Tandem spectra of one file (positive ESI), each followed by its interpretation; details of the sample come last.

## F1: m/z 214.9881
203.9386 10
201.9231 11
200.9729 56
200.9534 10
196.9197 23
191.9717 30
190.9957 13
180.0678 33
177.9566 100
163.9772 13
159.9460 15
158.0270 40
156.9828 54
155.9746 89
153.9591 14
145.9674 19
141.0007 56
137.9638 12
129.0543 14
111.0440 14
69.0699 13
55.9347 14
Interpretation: No annotation. RT = 0.8 min

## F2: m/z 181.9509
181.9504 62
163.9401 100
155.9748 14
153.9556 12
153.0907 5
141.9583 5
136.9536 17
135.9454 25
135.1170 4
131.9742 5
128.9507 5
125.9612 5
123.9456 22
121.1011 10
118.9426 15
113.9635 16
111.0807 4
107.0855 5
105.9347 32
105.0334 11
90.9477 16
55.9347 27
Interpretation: Likely inorganic or metal-containing ion. (p = 0.80). RT = 0.7 min

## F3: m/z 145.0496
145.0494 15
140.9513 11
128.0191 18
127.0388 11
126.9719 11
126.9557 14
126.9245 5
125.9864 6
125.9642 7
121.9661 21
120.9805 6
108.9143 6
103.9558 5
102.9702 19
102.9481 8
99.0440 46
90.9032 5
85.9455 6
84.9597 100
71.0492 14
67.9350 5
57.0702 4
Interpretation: Ion formula probably C6H9O4+. Much of the strong signal is not assigned to this ion. RT = 0.7 min

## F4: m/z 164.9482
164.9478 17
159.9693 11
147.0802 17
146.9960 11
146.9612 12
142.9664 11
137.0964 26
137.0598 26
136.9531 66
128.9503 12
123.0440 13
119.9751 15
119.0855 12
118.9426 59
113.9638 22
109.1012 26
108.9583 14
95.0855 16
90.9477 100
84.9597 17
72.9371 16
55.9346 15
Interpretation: Likely inorganic or metal-containing ion. (p = 0.80). RT = 0.6 min

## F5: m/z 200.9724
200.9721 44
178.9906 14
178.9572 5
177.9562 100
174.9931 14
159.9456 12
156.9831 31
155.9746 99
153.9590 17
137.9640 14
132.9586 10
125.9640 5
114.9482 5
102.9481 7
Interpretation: Likely inorganic or metal-containing ion. (p = 0.80). RT = 0.6 min

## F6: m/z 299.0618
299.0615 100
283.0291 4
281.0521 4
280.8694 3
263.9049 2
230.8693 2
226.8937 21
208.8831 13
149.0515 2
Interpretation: Likely inorganic or metal-containing ion. (p = 0.65). RT = 0.6 min

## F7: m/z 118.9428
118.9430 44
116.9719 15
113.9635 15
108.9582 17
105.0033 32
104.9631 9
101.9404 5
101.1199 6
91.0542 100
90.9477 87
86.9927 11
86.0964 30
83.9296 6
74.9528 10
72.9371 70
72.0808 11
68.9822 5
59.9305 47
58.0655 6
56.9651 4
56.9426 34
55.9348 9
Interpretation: Likely inorganic or metal-containing ion. (p = 0.80). RT = 0.8 min

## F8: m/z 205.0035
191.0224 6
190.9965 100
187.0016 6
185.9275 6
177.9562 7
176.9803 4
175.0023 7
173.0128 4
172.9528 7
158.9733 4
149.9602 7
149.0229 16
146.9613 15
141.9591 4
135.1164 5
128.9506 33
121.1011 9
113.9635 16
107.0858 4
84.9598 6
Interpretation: Likely inorganic or metal-containing ion. This scan alone may not settle the call. (p = 0.78). RT = 0.8 min

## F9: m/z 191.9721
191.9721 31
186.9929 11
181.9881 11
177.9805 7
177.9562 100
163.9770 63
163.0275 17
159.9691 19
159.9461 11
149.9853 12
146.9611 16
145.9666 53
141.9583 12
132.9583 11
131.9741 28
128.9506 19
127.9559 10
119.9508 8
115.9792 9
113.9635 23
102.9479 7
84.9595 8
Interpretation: Likely inorganic or metal-containing ion. (p = 0.80). RT = 0.8 min

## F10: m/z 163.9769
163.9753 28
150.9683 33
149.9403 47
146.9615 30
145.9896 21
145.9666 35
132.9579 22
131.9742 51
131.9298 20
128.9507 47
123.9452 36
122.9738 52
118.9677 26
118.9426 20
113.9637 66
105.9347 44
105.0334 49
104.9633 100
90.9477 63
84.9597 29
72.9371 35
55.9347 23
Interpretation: Likely inorganic or metal-containing ion. (p = 0.80). RT = 0.8 min

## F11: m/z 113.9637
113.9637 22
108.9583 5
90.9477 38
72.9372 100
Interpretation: Reads as iron adduct ion (FeC2H4NO+). (p = 0.97). RT = 0.7 min

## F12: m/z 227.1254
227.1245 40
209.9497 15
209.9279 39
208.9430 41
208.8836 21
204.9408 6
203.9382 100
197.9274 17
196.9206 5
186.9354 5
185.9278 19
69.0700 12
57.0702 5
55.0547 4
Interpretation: Ion formula probably C8H15N6O2+. This scan alone may not settle the call. Much of the strong signal is not assigned to this ion. RT = 0.6 min

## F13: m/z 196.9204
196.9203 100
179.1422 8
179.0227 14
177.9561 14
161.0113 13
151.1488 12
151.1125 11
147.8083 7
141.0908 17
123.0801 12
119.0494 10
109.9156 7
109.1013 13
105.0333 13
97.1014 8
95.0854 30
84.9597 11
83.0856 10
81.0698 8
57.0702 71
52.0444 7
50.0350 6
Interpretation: Unknown. RT = 0.6 min

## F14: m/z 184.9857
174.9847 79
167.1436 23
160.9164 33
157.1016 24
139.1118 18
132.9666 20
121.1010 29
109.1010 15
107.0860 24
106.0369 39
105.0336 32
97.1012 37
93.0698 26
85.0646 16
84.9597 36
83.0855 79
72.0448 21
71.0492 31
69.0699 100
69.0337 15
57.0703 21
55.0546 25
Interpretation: Likely inorganic or metal-containing ion. This scan alone may not settle the call. (p = 0.78). RT = 0.7 min

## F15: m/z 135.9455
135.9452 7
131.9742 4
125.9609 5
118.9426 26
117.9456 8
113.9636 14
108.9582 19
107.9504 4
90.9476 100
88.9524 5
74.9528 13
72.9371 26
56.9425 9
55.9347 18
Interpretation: Likely inorganic or metal-containing ion. (p = 0.80). RT = 0.7 min

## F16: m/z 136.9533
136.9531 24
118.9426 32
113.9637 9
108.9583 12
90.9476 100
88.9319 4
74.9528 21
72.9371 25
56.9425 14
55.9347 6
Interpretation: Likely inorganic or metal-containing ion. (p = 0.80). RT = 0.6 min

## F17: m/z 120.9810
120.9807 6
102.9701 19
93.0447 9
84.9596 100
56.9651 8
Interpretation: Likely inorganic or metal-containing ion. (p = 0.80). RT = 0.8 min

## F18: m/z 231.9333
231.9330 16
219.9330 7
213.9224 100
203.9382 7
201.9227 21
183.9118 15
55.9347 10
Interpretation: Likely inorganic or metal-containing ion. (p = 0.80). RT = 0.6 min

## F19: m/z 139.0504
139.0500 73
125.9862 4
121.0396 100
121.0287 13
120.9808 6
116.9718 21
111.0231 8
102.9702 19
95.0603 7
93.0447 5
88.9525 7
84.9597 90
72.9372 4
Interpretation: Composition C6H7N2O2+; not identified further. This scan alone may not settle the call. RT = 0.8 min

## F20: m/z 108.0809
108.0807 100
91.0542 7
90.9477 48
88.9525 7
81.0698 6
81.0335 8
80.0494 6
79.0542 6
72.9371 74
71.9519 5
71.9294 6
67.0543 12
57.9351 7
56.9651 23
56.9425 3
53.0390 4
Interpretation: Ion formula probably C7H10N+. Another ion of the same compound would help confirm this. Much of the strong signal is not assigned to this ion. RT = 0.8 min

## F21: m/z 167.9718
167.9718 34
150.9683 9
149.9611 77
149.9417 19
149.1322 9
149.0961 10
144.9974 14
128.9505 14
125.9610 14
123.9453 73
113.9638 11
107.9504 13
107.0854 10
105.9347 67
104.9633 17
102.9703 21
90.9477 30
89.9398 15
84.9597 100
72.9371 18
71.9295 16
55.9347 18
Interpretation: Likely inorganic or metal-containing ion. (p = 0.80). RT = 0.8 min

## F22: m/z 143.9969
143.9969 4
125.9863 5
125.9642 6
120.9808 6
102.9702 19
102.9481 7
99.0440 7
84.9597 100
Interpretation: Likely inorganic or metal-containing ion. This scan alone may not settle the call. (p = 0.78). RT = 0.7 min

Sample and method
MS platform: Q Exactive
Method: LC-MS/MS, Q Exactive, DDA
Run type: blank
Title: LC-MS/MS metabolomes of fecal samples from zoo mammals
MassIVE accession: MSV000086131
